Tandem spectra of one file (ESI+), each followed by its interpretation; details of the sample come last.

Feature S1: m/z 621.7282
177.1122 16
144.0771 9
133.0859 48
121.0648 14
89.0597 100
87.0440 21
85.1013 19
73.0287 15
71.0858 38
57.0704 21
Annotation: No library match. No formula scored well. Small ions: 144.0771 C5H10N3O2+, 133.0859 C6H13O3+, 121.0648 C8H9O+, 89.0597 C4H9O2+, 87.0440 C4H7O2+, 85.1013 C6H13+, 73.0287 C3H5O2+, 71.0858 C5H11+. Commonly read as 133.0859 (polyethylene glycol unit), 89.0597 (polyethylene glycol unit), though other structures fit. tR 6.5 min.

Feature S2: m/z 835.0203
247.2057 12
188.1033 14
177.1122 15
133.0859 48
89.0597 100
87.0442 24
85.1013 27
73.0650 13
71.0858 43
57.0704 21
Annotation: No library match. No formula scored well. Small ions: 133.0859 C6H13O3+, 89.0597 C4H9O2+, 87.0442 C4H7O2+, 85.1013 C6H13+, 73.0650 C4H9O+, 71.0858 C5H11+, 57.0704 C4H9+. Commonly read as 133.0859 (polyethylene glycol unit), 89.0597 (polyethylene glycol unit), though other structures fit. tR 6.6 min.

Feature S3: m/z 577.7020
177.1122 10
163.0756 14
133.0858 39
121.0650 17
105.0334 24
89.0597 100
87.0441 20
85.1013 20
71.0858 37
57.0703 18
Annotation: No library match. No formula scored well. Small ions: 133.0858 C6H13O3+, 121.0650 C8H9O+, 89.0597 C4H9O2+, 87.0441 C4H7O2+, 85.1013 C6H13+, 71.0858 C5H11+, 57.0703 C4H9+. Commonly read as 133.0858 (polyethylene glycol unit), 89.0597 (polyethylene glycol unit), though other structures fit. tR 6.6 min.

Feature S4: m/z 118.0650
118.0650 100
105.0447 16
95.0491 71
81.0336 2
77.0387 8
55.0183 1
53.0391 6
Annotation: Best ion formula, uncertain: C8H8N+. tR 6.6 min.

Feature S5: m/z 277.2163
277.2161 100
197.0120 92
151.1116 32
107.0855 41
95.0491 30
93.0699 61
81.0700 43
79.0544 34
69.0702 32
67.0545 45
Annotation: Ion formula C18H29O2+; adduct and structure open. Confidence 1.00. tR 6.6 min.
Fragment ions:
  67.0545 C5H7+
  69.0702 C5H9+
  79.0544 C6H7+ (C12H22O2 lost)
  81.0700 C6H9+ (C12H20O2 lost)
  93.0699 C7H9+ (C11H20O2 lost)
  95.0491 C6H7O+ (C12H22O lost)
  107.0855 C8H11+ (C10H18O2 lost)
  151.1116 C10H15O+ (C8H14O lost)
  277.2161 C18H29O2+ precursor

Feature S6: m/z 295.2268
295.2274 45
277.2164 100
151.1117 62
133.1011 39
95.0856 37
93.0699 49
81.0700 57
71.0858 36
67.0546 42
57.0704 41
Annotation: A weak lead: FA 18:3;O, C18H30O3, [M+H]+. Confidence 0.55. tR 6.6 min.
Fragment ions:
  57.0704 C4H9+
  67.0546 C5H7+
  71.0858 C5H11+
  81.0700 C6H9+
  93.0699 C7H9+
  95.0856 C7H11+
  133.1011 C10H13+ (C8H18O3 lost)
  151.1117 C10H15O+ (C8H16O2 lost)
  277.2164 C18H29O2+ (H2O lost)
  295.2274 C18H31O3+ precursor

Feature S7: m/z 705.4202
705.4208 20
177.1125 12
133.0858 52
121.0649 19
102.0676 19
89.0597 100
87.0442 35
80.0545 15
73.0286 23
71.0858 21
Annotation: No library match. Formula candidates: C39H61O11+ 0.70. The first would be C39H60O11 as [M+H]+. Under C39H61O11+: fragment formulas: 121.0649 C8H9O+, 87.0442 C4H7O2+, 73.0286 C3H5O2+, 71.0858 C5H11+. tR 6.6 min.

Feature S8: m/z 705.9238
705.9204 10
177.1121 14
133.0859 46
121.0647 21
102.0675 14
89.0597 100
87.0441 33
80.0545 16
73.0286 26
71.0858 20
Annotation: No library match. No formula scored well. Small ions: 133.0859 C6H13O3+, 121.0647 C8H9O+, 89.0597 C4H9O2+, 87.0441 C4H7O2+, 73.0286 C3H5O2+, 71.0858 C5H11+. Commonly read as 133.0859 (polyethylene glycol unit), 89.0597 (polyethylene glycol unit), though other structures fit. tR 6.7 min.

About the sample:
Mass spectrometer: Q Exactive
Study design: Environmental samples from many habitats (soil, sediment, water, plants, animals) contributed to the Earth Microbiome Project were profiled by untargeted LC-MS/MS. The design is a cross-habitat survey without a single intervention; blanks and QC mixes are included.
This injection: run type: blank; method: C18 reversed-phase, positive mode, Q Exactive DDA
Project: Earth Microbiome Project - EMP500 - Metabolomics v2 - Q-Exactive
